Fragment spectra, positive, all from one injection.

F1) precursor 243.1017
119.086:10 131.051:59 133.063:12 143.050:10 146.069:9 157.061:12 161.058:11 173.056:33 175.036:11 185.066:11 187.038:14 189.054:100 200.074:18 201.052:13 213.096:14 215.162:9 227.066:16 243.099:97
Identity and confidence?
Ion C15H15O3+, likely [M+H]+ of C15H14O3; structure open. Elutes at 234 s.

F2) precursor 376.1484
130.065:37[C9H8N+] 131.063:2[C5H11N2S+] 170.059:7[C11H8NO+] 213.101:2[C13H13N2O+ (C9H9NS lost)] 252.093:2 268.262:2 312.123:5 321.105:2[C19H17N2OS+ (C3H5N lost)] 360.680:2 362.154:3 367.684:2 376.148:100[C22H22N3OS+ precursor]
Identity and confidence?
Tentative composition C22H22N3OS+. This scan alone may not settle the call. Elutes at 235 s.

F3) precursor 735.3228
376.147:12 376.654:5 377.180:1 429.182:1 503.235:1 610.270:2 636.291:4 664.260:1 707.252:1 707.324:10[C36H44N8NaO6+ (CO lost)] 708.330:6 714.332:2 732.321:6 732.814:4 733.274:2 733.324:2 733.817:2 735.322:100[C37H44N8NaO7+ precursor]
What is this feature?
[M+Na]+ of C37H44N8O7; a weak lead is Citrusin II, CC1NC(=O)C2CCCN2C(=O)CNC(=O)CNC(=O)C(Cc2c[nH]c3ccccc23)NC(=O)C(Cc2ccccc2)NC(=O)C2CCCN2C1=O or something close to it. This scan alone may not settle the call. Elutes at 237 s.

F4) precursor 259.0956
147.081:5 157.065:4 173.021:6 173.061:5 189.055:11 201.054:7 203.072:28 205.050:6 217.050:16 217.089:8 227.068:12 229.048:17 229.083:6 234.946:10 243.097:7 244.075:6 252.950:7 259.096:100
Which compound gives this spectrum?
Ion C15H15O4+, likely [M+H]+ of C15H14O4; structure open. Elutes at 237 s.

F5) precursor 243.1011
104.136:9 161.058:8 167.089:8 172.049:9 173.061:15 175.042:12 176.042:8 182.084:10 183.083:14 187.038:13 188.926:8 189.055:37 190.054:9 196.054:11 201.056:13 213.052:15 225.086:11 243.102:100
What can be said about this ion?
Ion formula C15H15O3+; adduct and structure open. Elutes at 237 s.

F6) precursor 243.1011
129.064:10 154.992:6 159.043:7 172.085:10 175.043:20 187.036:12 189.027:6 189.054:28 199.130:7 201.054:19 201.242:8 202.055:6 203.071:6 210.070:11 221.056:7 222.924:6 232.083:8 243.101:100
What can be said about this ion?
Ion formula C15H15O3+; adduct and structure open. Elutes at 238 s.

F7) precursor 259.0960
177.057:3 189.054:6[C11H9O3+ (C4H6O lost)] 190.056:3 193.054:3 201.055:5[C12H9O3+ (C3H6O lost)] 205.047:5 217.049:7[C12H9O4+ (C3H6 lost)] 217.083:4[C13H13O3+ (C2H2O lost)] 226.064:3 227.070:11[C14H11O3+ (CH4O lost)] 229.050:31[C13H9O4+ (C2H6 lost)] 230.053:3 234.943:5 237.110:3 244.073:3 252.947:6 254.954:4 259.096:100[C15H15O4+ precursor]
Best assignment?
Ion C15H15O4+, likely [M+H]+ of C15H14O4; structure open. Elutes at 239 s.

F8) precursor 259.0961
185.061:3 198.931:2 205.050:3[C11H9O4+ (C4H6 lost)] 206.026:2 213.052:4[C13H9O3+ (C2H6O lost)] 215.066:2 216.036:2 217.048:4[C12H9O4+ (C3H6 lost)] 227.071:6[C14H11O3+ (CH4O lost)] 229.049:18[C13H9O4+ (C2H6 lost)] 231.068:3 231.100:2[C14H15O3+ (CO lost)] 234.951:3 243.067:2 243.101:2 244.071:4 252.950:5 259.097:100[C15H15O4+ precursor]
What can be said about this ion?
[M+H]+ of C15H14O4; a weak lead is Xanthoxyletin, COc1c2c(cc3oc(=O)ccc13)OC(C)(C)C=C2 or something close to it. Likely class: Coumarins and derivatives. Elutes at 241 s.
Candidates for C15H14O4 [M+H]+, with the chance of each: Xanthoxyletin, COc1c2c(cc3oc(=O)ccc13)OC(C)(C)C=C2 25%; 4-methoxy-8,8-dimethylpyrano[2,3-f]chromen-2-one, COc1cc(=O)oc2c3c(ccc12)OC(C)(C)C=C3 14%; Alloxanthoxyletin, COc1cc2oc(=O)ccc2c2c1C=CC(C)(C)O2 8%; 5-Methoxyseselin, COc1cc2c(c3oc(=O)ccc13)C=CC(C)(C)O2 5%; 5-methoxy-2,2-dimethylpyrano[3,2-h]chromen-9-one, COc1cc2ccc(=O)oc2c2c1C=CC(C)(C)O2 5%; none of these 43%

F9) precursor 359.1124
136.154:3 162.071:5 163.076:5[C10H11O2+ (C9H8O5 lost)] 168.100:4 179.056:3[C6H11O6+ (C13H8O lost)] 211.076:5[C14H11O2+ (C5H8O5 lost)] 251.038:3 280.924:3 295.917:3 298.085:36 315.084:5[C17H15O6+ (C2H4O lost)] 326.027:4 326.080:19 327.085:5 328.033:3 335.137:4 344.089:26 359.110:100[C19H19O7+ precursor]
Annotation?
Ion C19H19O7+, likely [M+H]+ of C19H18O7; structure open. Likely class: Flavonoids. Elutes at 244 s.

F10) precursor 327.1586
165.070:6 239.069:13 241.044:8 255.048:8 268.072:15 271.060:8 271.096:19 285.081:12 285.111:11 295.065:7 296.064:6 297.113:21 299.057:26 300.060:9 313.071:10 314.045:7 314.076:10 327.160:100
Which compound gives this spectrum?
Tentative composition C20H23O4+. Elutes at 245 s.

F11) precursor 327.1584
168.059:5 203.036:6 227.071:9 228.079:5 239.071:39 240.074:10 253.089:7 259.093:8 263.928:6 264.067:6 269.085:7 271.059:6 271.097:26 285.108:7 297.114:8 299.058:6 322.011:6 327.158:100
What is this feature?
Ion C20H23O4+, likely [M+H]+ of C20H22O4; structure open. Elutes at 247 s.

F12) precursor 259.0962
155.056:2 161.063:3 171.083:3 177.046:4 189.055:4[C11H9O3+ (C4H6O lost)] 201.052:3[C12H9O3+ (C3H6O lost)] 205.048:6[C11H9O4+ (C4H6 lost)] 206.051:3 217.049:9[C12H9O4+ (C3H6 lost)] 218.034:3 227.068:7[C14H11O3+ (CH4O lost)] 228.072:3 229.050:29[C13H9O4+ (C2H6 lost)] 230.055:3 234.937:5 244.076:7 252.945:6 259.097:100[C15H15O4+ precursor]
Identity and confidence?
Ion C15H15O4+, likely [M+H]+ of C15H14O4; structure open. Elutes at 249 s.
Candidates for C15H14O4 [M+H]+, with the chance of each: 5-Methoxyseselin, COc1cc2c(c3oc(=O)ccc13)C=CC(C)(C)O2 9%; 4-methoxy-8,8-dimethylpyrano[2,3-f]chromen-2-one, COc1cc(=O)oc2c3c(ccc12)OC(C)(C)C=C3 6%; Alloxanthoxyletin, COc1cc2oc(=O)ccc2c2c1C=CC(C)(C)O2 5%; Xanthoxyletin, COc1c2c(cc3oc(=O)ccc13)OC(C)(C)C=C2 4%; none of these 76%

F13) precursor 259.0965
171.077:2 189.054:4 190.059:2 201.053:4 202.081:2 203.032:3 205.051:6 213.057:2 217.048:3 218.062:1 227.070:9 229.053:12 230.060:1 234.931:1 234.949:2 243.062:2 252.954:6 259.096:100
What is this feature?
Ion formula C15H15O4+; adduct and structure open. Elutes at 250 s.

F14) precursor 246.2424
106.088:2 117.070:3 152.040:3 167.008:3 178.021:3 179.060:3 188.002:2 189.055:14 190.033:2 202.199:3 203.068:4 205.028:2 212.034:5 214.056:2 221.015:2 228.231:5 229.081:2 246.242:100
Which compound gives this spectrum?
Tentative composition C14H32NO2+. Elutes at 252 s.

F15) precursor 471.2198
127.036:2[C4H8NaO3+] 145.050:2[C6H9O4+] 187.090:1 203.188:1 218.785:1 227.089:14[C9H16NaO5+] 245.070:1 245.140:5 267.117:3[C12H20NaO5+] 290.937:1 309.360:1 326.871:1 383.464:2 388.791:1 390.040:2 450.707:1 453.692:1 471.220:100[C21H36NaO10+ precursor]
What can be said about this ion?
Ion C21H36NaO10+, likely [M+Na]+ of C21H36O10; structure open. This scan alone may not settle the call. Elutes at 253 s.

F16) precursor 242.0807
131.048:4[C9H7O+ (C5H5NO2 lost)] 133.060:3 158.028:2 163.151:3 174.056:3 177.019:3 185.010:3 189.056:9[C11H9O3+ (C3H3N lost)] 196.071:3 200.072:4[C12H10NO2+ (C2H2O lost)] 200.940:2 210.079:3 213.978:2 214.064:3 215.074:4 224.079:6 227.059:15 242.081:100[C14H12NO3+ precursor]
What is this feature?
Tentative composition C14H12NO3+. Elutes at 255 s.
Candidates, with the chance of each: Skimmianine, COc1ccc2c(OC)c3ccoc3nc2c1OC as [M+H-H2O]+ 25%; Koeniginequinone A, COc1ccc2c3c([nH]c2c1)C(=O)C=C(C)C3=O as [M+H]+ 4%; 3-methoxyacridine-2,4-diol, COc1c(O)cc2cc3ccccc3nc2c1O as [M+H]+ 4%; none of these 67%

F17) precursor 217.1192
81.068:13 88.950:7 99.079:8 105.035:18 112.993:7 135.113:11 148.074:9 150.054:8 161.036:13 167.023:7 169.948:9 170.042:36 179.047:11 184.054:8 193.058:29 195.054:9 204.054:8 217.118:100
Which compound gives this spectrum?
Ion formula C12H18NaO2+; adduct and structure open. This ion alone may not settle the call. Elutes at 258 s.

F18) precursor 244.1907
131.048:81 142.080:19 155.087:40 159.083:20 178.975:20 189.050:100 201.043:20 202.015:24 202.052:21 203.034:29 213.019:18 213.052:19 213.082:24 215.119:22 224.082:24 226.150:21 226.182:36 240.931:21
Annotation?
Tentative composition C13H26NO3+. This scan alone may not settle the call. Elutes at 259 s.

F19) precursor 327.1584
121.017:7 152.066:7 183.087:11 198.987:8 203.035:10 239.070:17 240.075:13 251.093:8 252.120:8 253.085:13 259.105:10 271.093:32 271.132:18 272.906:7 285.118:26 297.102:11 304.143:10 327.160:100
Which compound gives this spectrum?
Tentative composition C20H23O4+. Elutes at 260 s.

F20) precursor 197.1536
81.069:12[C6H9+ (C6H12O2 lost)] 83.085:12[C6H11+ (C6H10O2 lost)] 93.070:4[C7H9+ (C5H12O2 lost)] 95.083:10 97.063:6 119.087:10 123.082:8 135.118:8[C10H15+ (C2H6O2 lost)] 137.133:27[C10H17+ (C2H4O2 lost)] 141.092:7 158.003:5 161.132:42[C12H17+ (2 H2O lost)] 162.133:8 174.972:12 179.143:100[C12H19O+ (H2O lost)] 180.147:6 192.979:10 197.154:66[C12H21O2+ precursor]
Which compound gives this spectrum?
Ion C12H21O2+, likely [M+H]+ of C12H20O2; structure open. Elutes at 260 s.

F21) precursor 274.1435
176.028:5 176.071:7[C10H10NO2+ (C6H10O lost)] 181.092:5 198.088:7 202.087:5[C12H12NO2+ (C4H8O lost)] 222.096:5 224.104:21[C15H14NO+ (CH6O2 lost)] 225.113:10 226.088:52 229.997:10 239.753:5 240.103:6[C15H14NO2+ (CH6O lost)] 241.109:13 252.963:6 254.922:7 256.133:100[C16H18NO2+ (H2O lost)] 257.134:35 274.143:10[C16H20NO3+ precursor]
What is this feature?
Ion C16H20NO3+, likely [M+H]+ of C16H19NO3; structure open. This scan alone may not settle the call. Elutes at 265 s.

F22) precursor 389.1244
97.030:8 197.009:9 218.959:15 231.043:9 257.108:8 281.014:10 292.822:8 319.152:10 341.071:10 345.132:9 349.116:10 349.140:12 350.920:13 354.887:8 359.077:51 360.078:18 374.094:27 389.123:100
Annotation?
Ion formula C20H21O8+; adduct and structure open. This scan alone may not settle the call. Elutes at 265 s.

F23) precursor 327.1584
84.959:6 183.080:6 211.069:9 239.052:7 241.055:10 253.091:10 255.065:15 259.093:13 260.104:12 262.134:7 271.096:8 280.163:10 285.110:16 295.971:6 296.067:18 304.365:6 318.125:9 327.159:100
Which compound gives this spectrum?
Tentative composition C20H23O4+. Elutes at 266 s.

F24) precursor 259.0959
153.065:2 177.056:3[C10H9O3+ (C5H6O lost)] 189.052:5 199.085:2 201.055:2[C12H9O3+ (C3H6O lost)] 203.033:2[C11H7O4+ (C4H8 lost)] 203.073:2 205.049:6[C11H9O4+ (C4H6 lost)] 213.050:2 217.051:6[C12H9O4+ (C3H6 lost)] 227.071:5[C14H11O3+ (CH4O lost)] 229.051:13[C13H9O4+ (C2H6 lost)] 234.950:3 236.939:2 243.102:2 244.071:2 252.948:8 259.096:100[C15H15O4+ precursor]
Annotation?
Ion C15H15O4+, likely [M+H]+ of C15H14O4; structure open. Elutes at 267 s.
Candidates for C15H14O4 [M+H]+, with the chance of each: Xanthoxyletin, COc1c2c(cc3oc(=O)ccc13)OC(C)(C)C=C2 10%; Alloxanthoxyletin, COc1cc2oc(=O)ccc2c2c1C=CC(C)(C)O2 7%; 4-methoxy-8,8-dimethylpyrano[2,3-f]chromen-2-one, COc1cc(=O)oc2c3c(ccc12)OC(C)(C)C=C3 4%; none of these 79%

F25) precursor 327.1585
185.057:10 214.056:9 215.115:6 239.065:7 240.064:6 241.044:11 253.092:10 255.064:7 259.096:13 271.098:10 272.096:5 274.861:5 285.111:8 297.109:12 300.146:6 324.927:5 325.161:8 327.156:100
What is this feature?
Tentative composition C20H23O4+. Elutes at 271 s.

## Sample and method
Organism: Citrus sinensis
Mass spectrometer: maXis 4G
Study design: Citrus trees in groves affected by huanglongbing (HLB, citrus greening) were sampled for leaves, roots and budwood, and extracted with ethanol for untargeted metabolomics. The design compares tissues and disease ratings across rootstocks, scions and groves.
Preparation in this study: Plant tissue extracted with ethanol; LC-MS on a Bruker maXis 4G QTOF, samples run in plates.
Hlb disease rating: 5
Health: Sick
Material: Leaf
Genotype: rootstock: Swingle
Strain: Valencia
Data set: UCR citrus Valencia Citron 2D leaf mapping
